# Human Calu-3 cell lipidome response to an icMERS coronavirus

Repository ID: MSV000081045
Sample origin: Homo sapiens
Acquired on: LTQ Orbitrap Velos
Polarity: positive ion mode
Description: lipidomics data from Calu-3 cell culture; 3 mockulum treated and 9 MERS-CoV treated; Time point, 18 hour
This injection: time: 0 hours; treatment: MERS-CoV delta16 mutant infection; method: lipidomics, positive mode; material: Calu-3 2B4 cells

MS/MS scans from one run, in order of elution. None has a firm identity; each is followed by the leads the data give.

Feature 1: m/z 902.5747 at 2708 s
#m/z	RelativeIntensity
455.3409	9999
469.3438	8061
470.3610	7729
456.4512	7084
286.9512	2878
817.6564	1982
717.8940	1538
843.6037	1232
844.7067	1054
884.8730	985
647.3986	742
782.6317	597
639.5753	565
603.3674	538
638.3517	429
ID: Fragments: 603.3674 C31H56O9P+, 469.3438 C27H50O4P+. Tentative composition C47H85NO13P+.

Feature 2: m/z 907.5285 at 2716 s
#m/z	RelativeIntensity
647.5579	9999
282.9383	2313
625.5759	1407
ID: Ion C47H81NaO13P+, likely [M+Na]+ of C47H81O13P; structure open. Class: Glycerophospholipids. This scan alone may not settle the call.

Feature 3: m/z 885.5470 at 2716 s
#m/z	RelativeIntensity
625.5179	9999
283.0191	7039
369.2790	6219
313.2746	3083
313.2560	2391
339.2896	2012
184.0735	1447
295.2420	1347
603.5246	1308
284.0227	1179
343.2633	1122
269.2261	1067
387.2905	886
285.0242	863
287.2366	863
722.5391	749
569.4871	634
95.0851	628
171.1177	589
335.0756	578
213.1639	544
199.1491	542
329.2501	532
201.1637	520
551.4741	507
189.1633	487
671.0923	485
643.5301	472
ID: Main product ions: 369.2790 C25H37O2+, 313.2746 C19H37O3+. Ion C47H82O13P+, likely [M+H]+ of C47H81O13P; structure open.

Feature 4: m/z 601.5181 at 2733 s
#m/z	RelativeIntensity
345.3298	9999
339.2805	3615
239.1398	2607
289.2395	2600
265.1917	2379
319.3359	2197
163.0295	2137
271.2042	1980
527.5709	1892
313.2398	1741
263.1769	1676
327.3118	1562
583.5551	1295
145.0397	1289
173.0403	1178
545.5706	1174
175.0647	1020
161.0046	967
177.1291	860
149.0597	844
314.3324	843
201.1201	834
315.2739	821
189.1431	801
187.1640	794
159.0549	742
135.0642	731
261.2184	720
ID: Ion formula C39H69O4+; adduct and structure open. This scan alone may not settle the call. Some main peaks are unassigned, so the spectrum may be mixed.

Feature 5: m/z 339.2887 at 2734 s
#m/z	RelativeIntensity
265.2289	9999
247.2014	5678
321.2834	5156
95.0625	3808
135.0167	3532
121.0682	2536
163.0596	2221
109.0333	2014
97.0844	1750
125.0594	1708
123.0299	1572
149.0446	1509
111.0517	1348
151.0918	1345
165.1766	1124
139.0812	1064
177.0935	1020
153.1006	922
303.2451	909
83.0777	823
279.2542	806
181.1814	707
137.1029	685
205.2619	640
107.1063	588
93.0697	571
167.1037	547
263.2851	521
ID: By mass alone: 125.0594 C7H9O2+, 93.0697 C7H9+. Formula: undetermined. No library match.

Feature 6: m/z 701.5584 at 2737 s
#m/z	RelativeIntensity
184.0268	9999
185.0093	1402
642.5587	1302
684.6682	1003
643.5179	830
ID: Ion formula C39H78N2O6P+; adduct and structure open. This scan alone may not settle the call.

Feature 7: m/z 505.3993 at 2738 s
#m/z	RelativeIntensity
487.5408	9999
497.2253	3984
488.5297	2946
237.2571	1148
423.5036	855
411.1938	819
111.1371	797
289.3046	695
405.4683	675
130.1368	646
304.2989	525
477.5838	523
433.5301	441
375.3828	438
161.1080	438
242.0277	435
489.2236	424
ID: Tentative composition C30H53N2O4+. This scan alone may not settle the call. Some main peaks are unassigned, so the spectrum may be mixed.

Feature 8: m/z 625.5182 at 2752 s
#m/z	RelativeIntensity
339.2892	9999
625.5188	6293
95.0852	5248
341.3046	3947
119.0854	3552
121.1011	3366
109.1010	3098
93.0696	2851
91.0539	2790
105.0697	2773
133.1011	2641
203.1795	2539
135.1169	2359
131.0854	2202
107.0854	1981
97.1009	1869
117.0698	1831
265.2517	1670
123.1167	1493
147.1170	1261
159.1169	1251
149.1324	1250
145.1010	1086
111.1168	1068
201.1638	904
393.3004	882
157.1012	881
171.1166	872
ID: Tentative composition C41H69O4+.

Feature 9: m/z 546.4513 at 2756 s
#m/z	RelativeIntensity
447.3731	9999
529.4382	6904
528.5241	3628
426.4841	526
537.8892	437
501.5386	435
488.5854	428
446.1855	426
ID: Tentative composition C34H60NO4+. This scan alone may not settle the call.

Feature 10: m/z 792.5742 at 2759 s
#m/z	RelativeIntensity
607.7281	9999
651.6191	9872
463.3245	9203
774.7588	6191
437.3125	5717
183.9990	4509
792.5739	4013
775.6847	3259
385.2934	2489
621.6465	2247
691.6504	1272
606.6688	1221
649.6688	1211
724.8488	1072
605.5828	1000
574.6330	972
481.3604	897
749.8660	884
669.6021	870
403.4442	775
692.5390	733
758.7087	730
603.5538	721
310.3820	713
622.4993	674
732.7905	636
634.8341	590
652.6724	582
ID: Main product ions: 692.5390 C41H75NO5P+, 669.6021 C41H81O6+, 603.5538 C36H75O6+, 385.2934 C22H41O5+. Tentative composition C42H83NO10P+.

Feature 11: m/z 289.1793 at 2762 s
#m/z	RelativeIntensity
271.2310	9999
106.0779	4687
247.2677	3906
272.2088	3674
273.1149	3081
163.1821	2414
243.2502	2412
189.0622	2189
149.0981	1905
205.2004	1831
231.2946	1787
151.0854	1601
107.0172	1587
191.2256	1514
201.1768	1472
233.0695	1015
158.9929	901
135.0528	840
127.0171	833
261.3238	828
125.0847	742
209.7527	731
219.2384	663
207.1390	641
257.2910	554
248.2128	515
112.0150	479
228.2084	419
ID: Tentative composition C18H25O3+. Some main peaks are unassigned, so the spectrum may be mixed.

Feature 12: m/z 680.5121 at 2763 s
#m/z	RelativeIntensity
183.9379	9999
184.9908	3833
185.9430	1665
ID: Reads as inorganic or metal-containing ion.

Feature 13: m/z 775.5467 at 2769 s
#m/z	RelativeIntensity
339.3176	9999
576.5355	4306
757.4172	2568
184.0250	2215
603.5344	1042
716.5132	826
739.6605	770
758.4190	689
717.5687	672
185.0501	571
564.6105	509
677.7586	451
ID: Tentative composition C42H80O10P+.

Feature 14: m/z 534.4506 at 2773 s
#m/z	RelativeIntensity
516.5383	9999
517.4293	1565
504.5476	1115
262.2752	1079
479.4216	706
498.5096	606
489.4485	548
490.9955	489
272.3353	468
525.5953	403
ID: Ion formula C33H60NO4+; adduct and structure open. This scan alone may not settle the call. Some main peaks are unassigned, so the spectrum may be mixed.

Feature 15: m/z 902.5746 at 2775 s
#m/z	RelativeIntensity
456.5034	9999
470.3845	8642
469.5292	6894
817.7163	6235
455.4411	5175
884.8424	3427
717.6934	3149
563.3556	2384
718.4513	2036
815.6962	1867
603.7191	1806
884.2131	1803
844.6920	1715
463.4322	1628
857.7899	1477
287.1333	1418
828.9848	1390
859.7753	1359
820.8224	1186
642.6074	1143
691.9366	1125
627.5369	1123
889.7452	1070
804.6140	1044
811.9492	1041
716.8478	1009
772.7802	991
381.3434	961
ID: Main product ions: 718.4513 C33H69NO13P+, 470.3845 C27H52NO5+, 287.1333 C10H23O9+. Tentative composition C47H85NO13P+. Some main peaks are unassigned, so the spectrum may be mixed.

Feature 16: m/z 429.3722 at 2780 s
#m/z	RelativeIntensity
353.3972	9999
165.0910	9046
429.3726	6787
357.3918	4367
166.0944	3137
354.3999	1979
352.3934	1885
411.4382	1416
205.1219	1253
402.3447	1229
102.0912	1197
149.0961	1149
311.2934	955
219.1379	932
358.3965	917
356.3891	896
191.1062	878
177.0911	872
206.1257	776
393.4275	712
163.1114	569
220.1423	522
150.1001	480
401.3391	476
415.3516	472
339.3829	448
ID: Fragment formulas: 311.2934 C20H39O2+, 219.1379 C14H19O2+, 205.1219 C13H17O2+, 191.1062 C12H15O2+, 165.0910 C10H13O2+, 149.0961 C10H13O+. Ion formula C29H49O2+; adduct and structure open.

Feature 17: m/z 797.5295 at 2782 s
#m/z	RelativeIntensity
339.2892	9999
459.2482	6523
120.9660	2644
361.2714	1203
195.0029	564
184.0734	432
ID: Fragments: 459.2482 C21H41NaO7P+, 361.2714 C21H38NaO3+, 339.2892 C21H39O3+, 195.0029 C3H9NaO6P+. Tentative composition C42H79NaO10P+.

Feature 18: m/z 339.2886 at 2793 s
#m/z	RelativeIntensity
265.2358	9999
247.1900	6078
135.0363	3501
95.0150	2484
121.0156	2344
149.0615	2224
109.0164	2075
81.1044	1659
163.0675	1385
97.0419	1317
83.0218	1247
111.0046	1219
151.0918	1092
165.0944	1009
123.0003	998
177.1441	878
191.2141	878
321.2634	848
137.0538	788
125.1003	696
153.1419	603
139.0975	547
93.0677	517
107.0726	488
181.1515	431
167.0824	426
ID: Tentative composition C21H39O3+. This scan alone may not settle the call. Some main peaks are unassigned, so the spectrum may be mixed.

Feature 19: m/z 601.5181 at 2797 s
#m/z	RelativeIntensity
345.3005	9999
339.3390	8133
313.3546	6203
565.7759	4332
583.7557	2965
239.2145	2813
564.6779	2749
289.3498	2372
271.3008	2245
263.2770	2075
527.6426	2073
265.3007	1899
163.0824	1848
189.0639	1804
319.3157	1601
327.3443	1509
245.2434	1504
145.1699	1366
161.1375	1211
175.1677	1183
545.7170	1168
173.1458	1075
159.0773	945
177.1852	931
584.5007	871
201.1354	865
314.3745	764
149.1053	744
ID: Tentative composition C39H69O4+.
